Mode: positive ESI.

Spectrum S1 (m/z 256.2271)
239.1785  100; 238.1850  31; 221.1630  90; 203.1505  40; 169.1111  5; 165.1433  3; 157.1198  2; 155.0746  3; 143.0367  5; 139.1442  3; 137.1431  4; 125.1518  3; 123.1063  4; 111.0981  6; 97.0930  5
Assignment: Composition C15H30NO2+; not identified further. This scan alone may not settle the call. Some main peaks are unassigned, so the spectrum may be mixed. Retention time: 10.3 min.

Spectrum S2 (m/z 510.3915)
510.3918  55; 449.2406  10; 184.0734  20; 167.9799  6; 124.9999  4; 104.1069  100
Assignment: Probably LPC O-18:0, C26H56NO6P, as [M+H]+. Retention time: 10.2 min.
Peak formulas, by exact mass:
- 104.1069 C5H14NO+
- 184.0734 C5H15NO4P+
- 510.3918 C26H57NO6P+ (precursor)

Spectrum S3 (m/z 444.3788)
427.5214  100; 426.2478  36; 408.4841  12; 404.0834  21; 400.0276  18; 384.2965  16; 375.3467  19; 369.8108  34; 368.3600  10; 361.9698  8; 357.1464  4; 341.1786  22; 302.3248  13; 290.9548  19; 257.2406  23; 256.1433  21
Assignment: Likely siloxane background ion. This scan alone may not settle the call. Retention time: 10.4 min.

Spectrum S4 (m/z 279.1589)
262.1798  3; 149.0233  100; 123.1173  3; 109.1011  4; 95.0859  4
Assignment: Tentatively Dibutyl phthalate, CCCCOC(=O)c1ccccc1C(=O)OCCCC or a related isomer (C16H22O4, [M+H]+). Likely class: Benzene and substituted derivatives. Retention time: 10.3 min.
Possible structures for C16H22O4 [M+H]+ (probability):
- Dibutyl phthalate, CCCCOC(=O)c1ccccc1C(=O)OCCCC (52%)
- Diisobutyl phthalate, CC(C)COC(=O)c1ccccc1C(=O)OCC(C)C (7%)
- MEHP, CCCCC(CC)COC(=O)c1ccccc1C(=O)O (5%)
- something else (36%)
Peak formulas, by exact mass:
- 149.0233 C8H5O3+

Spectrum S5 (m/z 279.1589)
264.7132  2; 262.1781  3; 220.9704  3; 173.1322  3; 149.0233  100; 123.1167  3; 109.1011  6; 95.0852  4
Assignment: Tentatively Dibutyl phthalate, CCCCOC(=O)c1ccccc1C(=O)OCCCC or a related isomer (C16H22O4, [M+H]+). Likely class: Benzene and substituted derivatives. Retention time: 11.4 min.
Possible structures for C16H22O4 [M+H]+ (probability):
- Dibutyl phthalate, CCCCOC(=O)c1ccccc1C(=O)OCCCC (51%)
- Diisobutyl phthalate, CC(C)COC(=O)c1ccccc1C(=O)OCC(C)C (7%)
- MEHP, CCCCC(CC)COC(=O)c1ccccc1C(=O)O (5%)
- something else (37%)
Peak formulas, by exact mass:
- 95.0852 C7H11+
- 109.1011 C8H13+
- 149.0233 C8H5O3+

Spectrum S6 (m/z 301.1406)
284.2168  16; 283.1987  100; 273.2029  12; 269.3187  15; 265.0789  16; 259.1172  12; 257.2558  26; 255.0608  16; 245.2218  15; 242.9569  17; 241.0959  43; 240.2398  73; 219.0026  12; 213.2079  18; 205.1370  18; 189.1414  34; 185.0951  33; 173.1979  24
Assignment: Tentative composition C16H22NaO4+. Some main peaks are unassigned, so the spectrum may be mixed. Retention time: 11.5 min.

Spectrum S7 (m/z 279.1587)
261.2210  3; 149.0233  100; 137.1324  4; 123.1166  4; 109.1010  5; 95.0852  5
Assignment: Tentatively Dibutyl phthalate, CCCCOC(=O)c1ccccc1C(=O)OCCCC or a related isomer (C16H22O4, [M+H]+). Likely class: Benzene and substituted derivatives. Retention time: 10.5 min.
Possible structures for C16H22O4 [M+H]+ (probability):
- Dibutyl phthalate, CCCCOC(=O)c1ccccc1C(=O)OCCCC (52%)
- Diisobutyl phthalate, CC(C)COC(=O)c1ccccc1C(=O)OCC(C)C (7%)
- MEHP, CCCCC(CC)COC(=O)c1ccccc1C(=O)O (5%)
- something else (36%)
Peak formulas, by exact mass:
- 95.0852 C7H11+
- 109.1010 C8H13+
- 149.0233 C8H5O3+

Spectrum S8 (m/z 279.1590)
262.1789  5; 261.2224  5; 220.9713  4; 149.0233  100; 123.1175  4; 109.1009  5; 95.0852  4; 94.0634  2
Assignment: Tentatively Dibutyl phthalate, CCCCOC(=O)c1ccccc1C(=O)OCCCC or a related isomer (C16H22O4, [M+H]+). Likely class: Benzene and substituted derivatives. Retention time: 11.5 min.
Possible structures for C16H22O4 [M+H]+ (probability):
- Dibutyl phthalate, CCCCOC(=O)c1ccccc1C(=O)OCCCC (51%)
- Diisobutyl phthalate, CC(C)COC(=O)c1ccccc1C(=O)OCC(C)C (7%)
- MEHP, CCCCC(CC)COC(=O)c1ccccc1C(=O)O (5%)
- something else (37%)
Peak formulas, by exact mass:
- 95.0852 C7H11+
- 109.1009 C8H13+
- 149.0233 C8H5O3+

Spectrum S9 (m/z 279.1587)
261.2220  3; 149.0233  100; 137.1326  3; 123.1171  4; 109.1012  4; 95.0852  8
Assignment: Tentatively Dibutyl phthalate, CCCCOC(=O)c1ccccc1C(=O)OCCCC or a related isomer (C16H22O4, [M+H]+). Likely class: Benzene and substituted derivatives. Retention time: 10.8 min.
Possible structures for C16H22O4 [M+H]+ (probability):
- Dibutyl phthalate, CCCCOC(=O)c1ccccc1C(=O)OCCCC (52%)
- Diisobutyl phthalate, CC(C)COC(=O)c1ccccc1C(=O)OCC(C)C (7%)
- MEHP, CCCCC(CC)COC(=O)c1ccccc1C(=O)O (5%)
- something else (36%)
Peak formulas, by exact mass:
- 95.0852 C7H11+
- 109.1012 C8H13+
- 149.0233 C8H5O3+

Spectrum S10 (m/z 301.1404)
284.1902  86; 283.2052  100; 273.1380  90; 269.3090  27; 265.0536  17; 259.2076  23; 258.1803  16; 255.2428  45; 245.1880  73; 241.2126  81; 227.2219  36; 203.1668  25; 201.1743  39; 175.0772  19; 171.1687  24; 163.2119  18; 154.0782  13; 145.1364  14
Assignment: Tentative composition C16H22NaO4+. This scan alone may not settle the call. Some main peaks are unassigned, so the spectrum may be mixed. Retention time: 10.9 min.

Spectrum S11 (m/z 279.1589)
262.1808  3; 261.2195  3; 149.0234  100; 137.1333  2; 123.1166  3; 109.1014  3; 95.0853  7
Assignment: Tentatively Dibutyl phthalate, CCCCOC(=O)c1ccccc1C(=O)OCCCC or a related isomer (C16H22O4, [M+H]+). Likely class: Benzene and substituted derivatives. Retention time: 11.2 min.
Possible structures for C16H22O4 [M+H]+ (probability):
- Dibutyl phthalate, CCCCOC(=O)c1ccccc1C(=O)OCCCC (52%)
- Diisobutyl phthalate, CC(C)COC(=O)c1ccccc1C(=O)OCC(C)C (7%)
- MEHP, CCCCC(CC)COC(=O)c1ccccc1C(=O)O (5%)
- something else (36%)
Peak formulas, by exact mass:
- 95.0853 C7H11+
- 149.0234 C8H5O3+

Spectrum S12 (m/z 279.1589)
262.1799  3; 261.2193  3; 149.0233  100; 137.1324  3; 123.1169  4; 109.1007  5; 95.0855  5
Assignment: Tentatively Dibutyl phthalate, CCCCOC(=O)c1ccccc1C(=O)OCCCC or a related isomer (C16H22O4, [M+H]+). Likely class: Benzene and substituted derivatives. Retention time: 11.0 min.
Possible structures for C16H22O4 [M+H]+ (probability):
- Dibutyl phthalate, CCCCOC(=O)c1ccccc1C(=O)OCCCC (52%)
- Diisobutyl phthalate, CC(C)COC(=O)c1ccccc1C(=O)OCC(C)C (7%)
- MEHP, CCCCC(CC)COC(=O)c1ccccc1C(=O)O (5%)
- something else (36%)
Peak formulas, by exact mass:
- 95.0855 C7H11+
- 109.1007 C8H13+
- 149.0233 C8H5O3+

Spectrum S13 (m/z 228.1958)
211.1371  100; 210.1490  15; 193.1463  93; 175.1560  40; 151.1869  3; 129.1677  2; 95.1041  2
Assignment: Tentative composition C13H26NO2+. This scan alone may not settle the call. Retention time: 10.6 min.

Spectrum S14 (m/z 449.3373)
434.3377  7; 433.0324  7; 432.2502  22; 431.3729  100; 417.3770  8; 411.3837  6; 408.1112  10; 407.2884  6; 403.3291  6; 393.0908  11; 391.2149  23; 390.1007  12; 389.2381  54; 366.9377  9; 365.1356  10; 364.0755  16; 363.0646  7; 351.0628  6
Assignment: Tentative composition C26H45N2O4+. This scan alone may not settle the call. Some main peaks are unassigned, so the spectrum may be mixed. Retention time: 11.3 min.

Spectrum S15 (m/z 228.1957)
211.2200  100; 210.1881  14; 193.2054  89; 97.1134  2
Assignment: Tentative composition C13H26NO2+. Some main peaks are unassigned, so the spectrum may be mixed. Retention time: 10.1 min.

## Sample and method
Mass spectrometer: LTQ Velos ETD
Run type: pooled QC
Method: LC-MS/MS lipidomics positive mode
Title: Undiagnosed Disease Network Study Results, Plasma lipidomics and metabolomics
